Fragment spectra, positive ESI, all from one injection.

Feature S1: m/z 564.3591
89.0614 | 539
123.0449 | 261 C7H7O2+
133.0862 | 1934 C6H13O3+
165.0886 | 331
168.0213 | 174
177.1131 | 1104 C8H17O4+
180.0839 | 284
191.0881 | 177
220.1277 | 201
221.1418 | 1224
235.1034 | 177
236.1458 | 207
251.1260 | 174 C14H19O4+
255.0189 | 174
265.1338 | 348
279.1249 | 191
280.1313 | 632 C18H18NO2+
281.1446 | 428
283.1469 | 251 C22H19+
283.1729 | 174 C12H27O7+
297.1520 | 174
307.1550 | 605 C17H23O5+
320.2055 | 184
327.1982 | 485
340.1830 | 177
353.2107 | 238
356.1931 | 214
387.1369 | 311
393.1773 | 191
398.2526 | 211
428.2713 | 177
547.3304 | 3647 C24H51O13+ loss of NH3
548.3425 | 455
549.3275 | 271
561.3442 | 177
564.3577 | 10000 C24H54NO13+ precursor
Best ion formula, uncertain: C24H54NO13+. Estimated probability 0.83. RT 2.8 min.

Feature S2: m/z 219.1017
137.0571 | 358
141.0699 | 408 C11H9+ loss of C2H6O3
147.0724 | 358
157.0600 | 364
160.0529 | 433
160.0847 | 320
170.0695 | 427
171.0800 | 251 C12H11O+ loss of CH4O2
173.0705 | 452
174.0684 | 1055
174.0907 | 358
186.0633 | 710
188.0798 | 314
189.0924 | 3411 C12H13O2+ loss of CH2O
190.0771 | 264
191.1062 | 685 C12H15O2+ loss of CO
201.0909 | 1639 C13H13O2+ loss of H2O
219.1021 | 10000 C13H15O3+ precursor
C13H15O3+; most likely C13H14O3 as [M+H]+. No structure assigned. Estimated probability 0.74. RT 2.7 min.

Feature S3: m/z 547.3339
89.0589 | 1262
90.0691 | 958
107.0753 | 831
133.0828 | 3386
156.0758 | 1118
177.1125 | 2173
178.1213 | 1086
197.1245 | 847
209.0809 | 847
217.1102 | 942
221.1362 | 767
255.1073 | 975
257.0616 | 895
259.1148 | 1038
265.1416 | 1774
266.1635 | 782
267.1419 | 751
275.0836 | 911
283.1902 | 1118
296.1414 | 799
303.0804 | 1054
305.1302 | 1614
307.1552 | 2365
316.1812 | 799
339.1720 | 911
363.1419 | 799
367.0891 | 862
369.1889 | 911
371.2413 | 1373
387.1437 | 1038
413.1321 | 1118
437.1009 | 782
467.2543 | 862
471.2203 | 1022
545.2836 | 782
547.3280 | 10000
Ion formula C24H51O13+; adduct and structure open. This scan alone may not settle the call. RT 2.8 min.

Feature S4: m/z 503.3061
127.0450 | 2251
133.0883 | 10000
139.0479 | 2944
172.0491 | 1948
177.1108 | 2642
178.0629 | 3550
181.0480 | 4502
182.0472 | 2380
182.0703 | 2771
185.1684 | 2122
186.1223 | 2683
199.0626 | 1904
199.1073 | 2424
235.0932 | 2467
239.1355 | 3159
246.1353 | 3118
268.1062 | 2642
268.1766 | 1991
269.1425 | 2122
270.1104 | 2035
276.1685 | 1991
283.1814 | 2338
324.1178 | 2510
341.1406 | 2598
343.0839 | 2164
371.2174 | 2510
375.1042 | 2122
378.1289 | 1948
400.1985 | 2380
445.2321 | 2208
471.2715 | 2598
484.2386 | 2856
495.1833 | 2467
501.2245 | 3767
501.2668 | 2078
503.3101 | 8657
Ion formula C22H47O12+; adduct and structure open. This scan alone may not settle the call. Some main peaks are unassigned, so the spectrum may be mixed. RT 2.8 min.

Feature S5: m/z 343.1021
95.0491 | 580 C6H7O+
127.0393 | 439 C6H7O3+
132.1016 | 654
155.0715 | 424 C8H11O3+
163.0685 | 485
173.0826 | 335
181.0488 | 10000 C9H9O4+
182.0592 | 340
185.1669 | 330
186.1671 | 325
199.0597 | 614 C9H11O5+
207.1394 | 424
213.1582 | 1124
221.1537 | 340
231.1750 | 410
243.1547 | 395
293.1202 | 350
311.1290 | 305
325.0905 | 994 C15H17O8+ loss of H2O
326.0935 | 375
341.1530 | 519
341.1924 | 439
343.1019 | 1963 C15H19O9+ precursor
C15H19O9+; most likely C15H18O9 as [M+H]+. No structure assigned. Estimated probability 0.74. RT 2.8 min.
Possible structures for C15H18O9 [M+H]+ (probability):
- C=CC(=O)OC(OC(=O)C=C)(OC(=O)C=C)C(CO)=C(CO)CO, p=15%
- something else, p=85%

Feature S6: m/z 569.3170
127.0431 | 163
159.0750 | 201
167.0761 | 312
168.0369 | 226
176.0413 | 210
184.0703 | 194
187.0792 | 204
205.0515 | 185
219.1095 | 163
221.1130 | 210
237.1081 | 166
249.1117 | 1680
250.1139 | 312
267.1235 | 1112 C14H19O5+
268.1259 | 258
283.1550 | 198 C15H23O5+
290.1051 | 204
291.1552 | 185
305.0329 | 201
307.1535 | 494
308.1575 | 309
315.1153 | 169
323.1532 | 319
351.1781 | 163
381.1432 | 156
385.2726 | 249
397.1674 | 198 C14H30NaO11+
403.2011 | 198
405.1950 | 159 C15H33O12+
459.1270 | 175
468.2622 | 217
473.2247 | 239
521.1969 | 166
527.0840 | 175
566.3635 | 191
569.3137 | 10000 C24H50NaO13+ precursor
Best ion formula, uncertain: C24H50NaO13+. This ion alone may not settle the call. Estimated probability 0.57. RT 2.8 min.

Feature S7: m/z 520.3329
89.0584 | 261 C4H9O2+ (*CCOCCO)
133.0861 | 1802 C6H13O3+ (*CCOCCOCCO)
175.0806 | 323
177.1116 | 1310 C8H17O4+ (*CCOCCOCCOCCO)
182.0512 | 271
191.0928 | 185
209.1007 | 277 C8H17O6+
211.1885 | 284
219.1038 | 835
221.1374 | 703 C10H21O5+ (*CCOCCOCCOCCOCCO)
222.0996 | 218
249.1025 | 214
262.1118 | 238
265.1655 | 429 C12H25O6+ (*CCOCCOCCOCCOCCOCCO)
266.1716 | 228
267.1586 | 396 C15H23O4+
279.1177 | 241
281.1306 | 389
283.1482 | 251
283.1758 | 389 C12H27O7+ (*OCCOCCOCCOCCOCCOCCO)
291.1226 | 300
294.1545 | 191
317.2145 | 205
335.0814 | 195
338.1151 | 191
354.2302 | 191
369.0979 | 201
371.2372 | 327
383.2045 | 188
396.1666 | 234
459.2773 | 554 C20H43O11+ (*OCCOCCOCCOCCOCCOCCOCCOCCOCCOCCO)
460.2852 | 218
503.3085 | 5903 C22H47O12+ loss of NH3
504.3072 | 1653
505.3123 | 406
520.3315 | 10000 C22H50NO12+ precursor
Likely undecaethylene glycol, OCCOCCOCCOCCOCCOCCOCCOCCOCCOCCOCCO (C22H46O12, [M+NH4]+). Estimated probability 0.80. RT 2.8 min.
Possible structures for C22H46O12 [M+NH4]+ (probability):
- undecaethylene glycol, OCCOCCOCCOCCOCCOCCOCCOCCOCCOCCOCCO, p=80%
- something else, p=20%

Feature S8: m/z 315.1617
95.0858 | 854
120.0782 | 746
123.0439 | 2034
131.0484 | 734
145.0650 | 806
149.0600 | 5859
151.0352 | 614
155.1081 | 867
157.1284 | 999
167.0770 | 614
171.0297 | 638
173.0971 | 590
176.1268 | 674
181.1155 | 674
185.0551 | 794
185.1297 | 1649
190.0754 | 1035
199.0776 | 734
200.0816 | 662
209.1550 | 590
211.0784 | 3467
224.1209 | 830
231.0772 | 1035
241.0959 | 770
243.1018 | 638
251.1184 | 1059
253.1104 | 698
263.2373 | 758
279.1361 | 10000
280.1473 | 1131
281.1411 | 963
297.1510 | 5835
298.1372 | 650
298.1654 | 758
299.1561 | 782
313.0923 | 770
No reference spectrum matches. Formula: undetermined. Mass differences fit H2O to 297.1510. By mass alone: 95.0858 C7H11+. RT 2.7 min.

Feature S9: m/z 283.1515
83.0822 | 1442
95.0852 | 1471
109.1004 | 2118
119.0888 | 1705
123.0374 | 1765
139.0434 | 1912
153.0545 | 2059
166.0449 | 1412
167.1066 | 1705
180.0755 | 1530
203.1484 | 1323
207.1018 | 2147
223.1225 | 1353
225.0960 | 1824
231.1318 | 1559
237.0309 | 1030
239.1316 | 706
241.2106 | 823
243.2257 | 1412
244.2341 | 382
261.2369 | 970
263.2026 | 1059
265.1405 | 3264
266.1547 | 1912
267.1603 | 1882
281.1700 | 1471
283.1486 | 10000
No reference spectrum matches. Formula: undetermined. Mass differences fit H2O to 265.1405. By mass alone: 95.0852 C7H11+. RT 2.9 min.

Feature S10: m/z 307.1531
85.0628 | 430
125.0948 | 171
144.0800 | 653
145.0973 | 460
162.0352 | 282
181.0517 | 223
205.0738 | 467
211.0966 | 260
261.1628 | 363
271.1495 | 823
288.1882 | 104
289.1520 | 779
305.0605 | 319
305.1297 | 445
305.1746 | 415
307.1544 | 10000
Ion formula C17H23O5+; adduct and structure open. This scan alone may not settle the call. RT 2.8 min.

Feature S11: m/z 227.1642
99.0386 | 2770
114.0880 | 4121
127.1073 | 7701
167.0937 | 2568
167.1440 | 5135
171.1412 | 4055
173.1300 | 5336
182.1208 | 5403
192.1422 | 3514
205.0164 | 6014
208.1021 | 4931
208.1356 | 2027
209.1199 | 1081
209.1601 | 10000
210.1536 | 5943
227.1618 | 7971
Ion formula C13H23O3+; adduct and structure open. This scan alone may not settle the call. RT 2.8 min.

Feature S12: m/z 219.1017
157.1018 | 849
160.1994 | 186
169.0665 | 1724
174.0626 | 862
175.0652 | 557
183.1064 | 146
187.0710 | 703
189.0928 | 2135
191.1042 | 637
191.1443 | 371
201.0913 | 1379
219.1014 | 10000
Ion formula C13H15O3+; adduct and structure open. This scan alone may not settle the call. RT 2.8 min.

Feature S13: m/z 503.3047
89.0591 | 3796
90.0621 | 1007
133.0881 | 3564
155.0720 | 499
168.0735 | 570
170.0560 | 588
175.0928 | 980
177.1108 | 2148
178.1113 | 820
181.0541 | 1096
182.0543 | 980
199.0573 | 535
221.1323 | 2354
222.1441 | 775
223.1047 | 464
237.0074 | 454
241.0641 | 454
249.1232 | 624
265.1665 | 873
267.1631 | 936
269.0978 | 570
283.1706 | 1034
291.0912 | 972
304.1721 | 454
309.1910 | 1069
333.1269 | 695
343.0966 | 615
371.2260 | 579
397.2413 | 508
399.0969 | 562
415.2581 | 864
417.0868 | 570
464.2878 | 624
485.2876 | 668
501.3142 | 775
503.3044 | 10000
Likely undecaethylene glycol, OCCOCCOCCOCCOCCOCCOCCOCCOCCOCCOCCO (C22H46O12, [M+H]+). RT 2.8 min.

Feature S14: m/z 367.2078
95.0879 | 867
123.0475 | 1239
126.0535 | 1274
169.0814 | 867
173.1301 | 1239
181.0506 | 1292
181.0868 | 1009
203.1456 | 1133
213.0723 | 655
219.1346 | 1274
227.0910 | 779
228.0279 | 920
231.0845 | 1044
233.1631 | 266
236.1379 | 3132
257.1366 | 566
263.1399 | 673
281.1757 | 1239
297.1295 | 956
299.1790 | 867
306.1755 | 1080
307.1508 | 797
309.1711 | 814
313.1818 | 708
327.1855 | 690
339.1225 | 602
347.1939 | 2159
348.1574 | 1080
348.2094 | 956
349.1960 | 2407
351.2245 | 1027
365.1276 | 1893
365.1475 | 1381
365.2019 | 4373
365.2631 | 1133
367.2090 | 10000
Best ion formula, uncertain: C18H32NaO6+. This scan alone may not settle the call. RT 2.9 min.

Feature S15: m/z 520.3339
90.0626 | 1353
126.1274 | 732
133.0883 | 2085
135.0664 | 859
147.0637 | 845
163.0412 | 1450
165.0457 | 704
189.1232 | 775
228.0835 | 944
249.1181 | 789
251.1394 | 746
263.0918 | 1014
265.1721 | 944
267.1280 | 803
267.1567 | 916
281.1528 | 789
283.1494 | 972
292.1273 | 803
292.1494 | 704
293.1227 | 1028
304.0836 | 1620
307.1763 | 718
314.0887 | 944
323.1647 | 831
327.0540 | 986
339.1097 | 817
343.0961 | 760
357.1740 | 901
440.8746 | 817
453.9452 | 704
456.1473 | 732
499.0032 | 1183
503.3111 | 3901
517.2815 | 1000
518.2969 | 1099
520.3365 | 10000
Best ion formula, uncertain: C22H50NO12+. This scan alone may not settle the call. RT 2.8 min.

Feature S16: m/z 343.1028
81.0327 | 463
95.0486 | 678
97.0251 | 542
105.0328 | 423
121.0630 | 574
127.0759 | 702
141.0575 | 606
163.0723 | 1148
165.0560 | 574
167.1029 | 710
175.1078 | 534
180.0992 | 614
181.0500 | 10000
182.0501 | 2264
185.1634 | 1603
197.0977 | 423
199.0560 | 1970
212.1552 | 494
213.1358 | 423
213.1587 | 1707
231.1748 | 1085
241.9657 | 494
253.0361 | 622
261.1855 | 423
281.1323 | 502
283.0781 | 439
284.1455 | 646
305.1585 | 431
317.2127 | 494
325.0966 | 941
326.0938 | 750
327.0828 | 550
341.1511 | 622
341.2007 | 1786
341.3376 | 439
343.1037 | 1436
Best ion formula, uncertain: C15H19O9+. This scan alone may not settle the call. Some main peaks are unassigned, so the spectrum may be mixed. RT 2.8 min.

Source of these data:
Organism: Homo sapiens
Instrument: maXis
Preparation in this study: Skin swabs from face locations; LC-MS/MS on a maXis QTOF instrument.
Material: facial skin swab
Time: day 14, 24 hours after use
Treatment: Colgate facial cleanser
Project: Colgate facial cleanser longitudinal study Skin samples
Tags: Facial cleanser, skin, temporal
Accession: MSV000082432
